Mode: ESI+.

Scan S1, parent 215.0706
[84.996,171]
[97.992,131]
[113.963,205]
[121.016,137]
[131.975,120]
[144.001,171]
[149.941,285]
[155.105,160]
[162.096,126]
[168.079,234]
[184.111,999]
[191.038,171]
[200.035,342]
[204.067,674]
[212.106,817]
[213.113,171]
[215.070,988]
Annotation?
Probably not a sample metabolite as such: calcium adduct ion, CaC8H14N3Na+. Observed at 300 s.

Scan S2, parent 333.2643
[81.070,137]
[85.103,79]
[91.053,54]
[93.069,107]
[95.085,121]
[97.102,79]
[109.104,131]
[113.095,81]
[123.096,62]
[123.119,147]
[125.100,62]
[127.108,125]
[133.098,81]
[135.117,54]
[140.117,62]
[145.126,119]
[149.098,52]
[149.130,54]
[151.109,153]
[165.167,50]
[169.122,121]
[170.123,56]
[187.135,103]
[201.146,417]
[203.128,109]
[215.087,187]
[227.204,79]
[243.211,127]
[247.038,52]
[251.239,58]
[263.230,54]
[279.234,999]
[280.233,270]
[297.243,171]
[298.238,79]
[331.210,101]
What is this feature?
Composition C18H37O5+; not identified further. This scan alone may not settle the call. Observed at 284 s.

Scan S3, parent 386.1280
[89.059,11]
[92.052,19] C3H10NS+
[129.071,15]
[145.065,14] C10H9O+
[156.014,32]
[158.017,18]
[166.912,17]
[171.002,14]
[189.087,26]
[209.898,11]
[213.067,18]
[215.099,19]
[225.043,21] C8H9N4O2S+ loss of C10H11NO
[229.110,223]
[230.115,130] C12H14N4O+•
[231.122,142] C12H15N4O+ loss of C6H5NO2S
[232.124,52]
[257.159,11]
[261.094,11] C15H17O2S+ loss of C3H3N5O
[293.039,17] C16H9N2O2S+ loss of C2H11N3O
[299.102,18]
[301.922,16]
[309.888,18]
[320.145,12]
[321.151,16]
[329.725,12]
[331.397,18]
[342.199,11]
[342.787,17]
[345.095,13]
[361.022,18]
[367.282,20]
[369.983,18]
[384.162,13]
[384.266,14]
[386.128,999] C18H20N5O3S+ precursor
What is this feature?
Ion C18H20N5O3S+, likely [M+H]+ of C18H19N5O3S; structure open. Observed at 285 s.
Possible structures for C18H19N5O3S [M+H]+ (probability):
15% Nc1ccc(S(=O)(=O)Nc2nc3ccccc3nc2N2CCOCC2)cc1
85% something else

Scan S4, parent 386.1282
[92.050,95] C6H6N+
[102.937,26]
[108.043,81] C4H4N4+•
[117.069,36] C9H9+
[126.061,91]
[149.011,43]
[156.010,67] C4H4N4OS+•
[173.061,64]
[202.093,69] C6H12N5O3+ loss of C12H8S
[207.101,40] C12H15O3+ loss of C6H5N5S
[213.042,51] C7H9N4O2S+ loss of C11H11NO
[214.084,53] C11H10N4O+•
[216.100,41] C11H12N4O+•
[226.061,51] C12H8N3O2+ loss of C6H12N2OS
[229.078,43] C13H13N2S+ loss of C5H7N3O3
[229.110,387]
[230.115,193]
[231.091,44]
[231.126,275] C14H17NO2+•
[245.100,36] C15H17OS+ loss of C3H3N5O2
[293.069,128] C12H13N4O3S+ loss of C6H7N
[307.141,44] C17H17N5O+•
[311.088,36]
[320.156,128]
[327.941,36]
[339.851,46]
[352.378,63]
[367.146,30]
[386.127,999] C18H20N5O3S+ precursor
What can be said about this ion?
Ion C18H20N5O3S+, likely [M+H]+ of C18H19N5O3S; structure open. Observed at 285 s.
Possible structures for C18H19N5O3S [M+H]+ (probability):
10% Nc1ccc(S(=O)(=O)Nc2nc3ccccc3nc2N2CCOCC2)cc1
90% something else

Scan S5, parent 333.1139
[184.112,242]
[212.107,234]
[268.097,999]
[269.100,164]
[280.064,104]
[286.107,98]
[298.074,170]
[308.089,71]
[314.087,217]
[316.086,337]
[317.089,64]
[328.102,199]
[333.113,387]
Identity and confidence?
Likely metal adduct ion. Observed at 300 s.

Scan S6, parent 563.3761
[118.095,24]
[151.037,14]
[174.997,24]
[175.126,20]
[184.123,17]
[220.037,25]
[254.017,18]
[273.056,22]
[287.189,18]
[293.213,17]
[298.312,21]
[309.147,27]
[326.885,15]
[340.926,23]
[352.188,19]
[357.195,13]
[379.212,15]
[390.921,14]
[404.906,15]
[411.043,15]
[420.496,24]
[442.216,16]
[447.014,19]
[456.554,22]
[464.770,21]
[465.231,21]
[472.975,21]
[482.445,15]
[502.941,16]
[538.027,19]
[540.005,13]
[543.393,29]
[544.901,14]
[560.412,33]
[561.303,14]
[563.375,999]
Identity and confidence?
Composition C27H56NaO10+; not identified further. This ion alone may not settle the call. Observed at 282 s.

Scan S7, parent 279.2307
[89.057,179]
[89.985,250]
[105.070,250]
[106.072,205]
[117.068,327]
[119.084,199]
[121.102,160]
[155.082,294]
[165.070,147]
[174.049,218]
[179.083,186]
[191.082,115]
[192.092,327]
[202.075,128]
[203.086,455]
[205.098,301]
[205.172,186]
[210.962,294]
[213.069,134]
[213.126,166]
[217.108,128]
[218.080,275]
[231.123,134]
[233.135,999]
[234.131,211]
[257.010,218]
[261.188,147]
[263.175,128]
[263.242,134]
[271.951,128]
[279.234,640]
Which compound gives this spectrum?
Composition C18H31O2+; not identified further. This scan alone may not settle the call. Observed at 285 s.

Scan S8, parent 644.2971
[184.113,51] C13H14N+
[212.107,55] C14H14NO+
[268.097,999] C16H14NO3+
[269.101,175]
[286.108,52] C16H16NO4+
[314.089,41]
[314.139,558] C18H20NO4+
[315.143,98]
[316.086,43]
[328.103,55] C14H18NO8+
[333.114,71]
[336.121,751] C20H18NO4+
[342.118,252] C15H20NO8+
[489.679,488]
[490.181,257]
[490.682,68]
Identity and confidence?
Tentatively Coumarin 314, CCOC(=O)c1cc2cc3c4c(c2oc1=O)CCCN4CCC3 (C18H19NO4, [2M+NH4]+). This ion alone may not settle the call. Observed at 299 s.

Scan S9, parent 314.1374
[97.979,42]
[183.996,48]
[184.111,141] C13H14N+ loss of C5H6O4
[185.118,51]
[205.030,45]
[206.959,55]
[207.122,58]
[212.111,153]
[213.107,49]
[230.878,43]
[268.038,40]
[268.098,999] C16H14NO3+ loss of C2H6O
[269.105,178] C16H15NO3+•
[286.108,114] C16H16NO4+ loss of C2H4
[287.105,100]
[312.139,52]
Identity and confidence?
Likely Coumarin 314, CCOC(=O)c1cc2cc3c4c(c2oc1=O)CCCN4CCC3 (C18H19NO4, [M+H]+). Likely class: Coumarins and derivatives. This scan alone may not settle the call. Observed at 294 s.
Possible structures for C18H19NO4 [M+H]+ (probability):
84% Coumarin 314, CCOC(=O)c1cc2cc3c4c(c2oc1=O)CCCN4CCC3
16% something else

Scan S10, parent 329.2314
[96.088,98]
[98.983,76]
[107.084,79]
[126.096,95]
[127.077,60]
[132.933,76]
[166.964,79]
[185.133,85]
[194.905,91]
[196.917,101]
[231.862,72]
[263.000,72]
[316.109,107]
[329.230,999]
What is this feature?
Tentative composition C18H33O5+. This scan alone may not settle the call. Observed at 292 s.

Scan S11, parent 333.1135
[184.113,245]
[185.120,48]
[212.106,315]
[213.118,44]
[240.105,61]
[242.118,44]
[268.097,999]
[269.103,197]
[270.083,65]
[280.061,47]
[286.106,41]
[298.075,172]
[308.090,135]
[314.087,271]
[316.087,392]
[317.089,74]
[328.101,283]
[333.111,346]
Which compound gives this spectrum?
Likely metal adduct ion. Observed at 302 s.

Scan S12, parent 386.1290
[119.085,66] C9H11+
[133.078,42] C5H13N2S+
[145.052,41]
[156.983,48] C5H3NO3S+•
[162.110,49]
[172.089,48] C7H14N3S+
[173.062,44]
[190.990,80]
[199.022,31]
[224.019,54]
[227.136,58]
[229.108,274] C12H13N4O+ loss of C6H7NO2S
[230.113,272] C15H18S+•
[231.085,48] C14H15OS+ loss of C4H5N5O2
[231.109,53]
[231.136,76] C15H19O2+ loss of C3HN5OS
[232.100,49]
[252.935,36]
[284.894,27]
[287.944,37]
[291.788,29]
[293.067,51] C15H9N4O3+ loss of C3H11NS
[293.096,71] C14H17N2O3S+ loss of C4H3N3
[306.887,70]
[316.918,34]
[320.152,46] C18H18N5O+ loss of H2O2S
[325.174,48]
[326.858,29]
[340.936,32]
[343.058,41]
[343.105,32]
[355.956,49]
[384.236,37]
[386.127,999] C18H20N5O3S+ precursor
Which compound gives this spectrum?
Ion C18H20N5O3S+, likely [M+H]+ of C18H19N5O3S; structure open. This scan alone may not settle the call. Observed at 287 s.
Possible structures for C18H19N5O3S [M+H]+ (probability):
19% Nc1ccc(S(=O)(=O)Nc2nc3ccccc3nc2N2CCOCC2)cc1
81% something else

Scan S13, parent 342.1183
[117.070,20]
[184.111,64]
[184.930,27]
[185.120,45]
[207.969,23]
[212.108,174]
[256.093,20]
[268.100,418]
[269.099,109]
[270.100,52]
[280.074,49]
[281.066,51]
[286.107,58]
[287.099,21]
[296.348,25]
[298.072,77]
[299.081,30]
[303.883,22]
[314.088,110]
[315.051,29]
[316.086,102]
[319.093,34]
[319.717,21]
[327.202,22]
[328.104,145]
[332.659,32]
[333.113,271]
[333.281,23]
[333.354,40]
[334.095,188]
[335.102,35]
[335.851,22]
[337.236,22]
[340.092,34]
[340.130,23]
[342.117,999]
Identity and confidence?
Likely metal adduct ion. Observed at 300 s.

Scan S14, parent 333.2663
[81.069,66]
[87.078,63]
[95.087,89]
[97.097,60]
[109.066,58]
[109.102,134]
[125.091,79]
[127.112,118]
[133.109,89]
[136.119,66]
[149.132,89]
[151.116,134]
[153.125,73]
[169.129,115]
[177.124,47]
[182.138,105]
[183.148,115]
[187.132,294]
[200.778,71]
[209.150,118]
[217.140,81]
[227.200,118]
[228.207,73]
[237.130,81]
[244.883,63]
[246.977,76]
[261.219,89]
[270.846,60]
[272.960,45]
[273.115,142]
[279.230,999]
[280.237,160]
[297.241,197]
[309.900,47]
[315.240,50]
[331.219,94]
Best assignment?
Fragments with one fitting formula: 127.112 C8H15O+, 109.066 C7H9O+. Observed at 285 s.

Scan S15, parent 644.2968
[268.096,612] C16H14NO3+
[269.100,107]
[286.110,47]
[314.139,387] C18H20NO4+
[315.142,56]
[336.120,999]
[489.680,88]
[490.183,57] C28H28NO7+ loss of C8H14N2O
What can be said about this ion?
Tentatively Coumarin 314, CCOC(=O)c1cc2cc3c4c(c2oc1=O)CCCN4CCC3 (C18H19NO4, [2M+NH4]+). This ion alone may not settle the call. Observed at 302 s.

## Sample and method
Organism listed for the study: Homo sapiens
Acquired on: maXis
Preparation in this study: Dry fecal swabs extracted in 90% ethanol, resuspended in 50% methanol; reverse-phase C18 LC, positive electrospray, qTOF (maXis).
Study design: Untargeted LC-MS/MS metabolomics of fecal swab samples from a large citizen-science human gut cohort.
Project: AmericanGut3K dataset
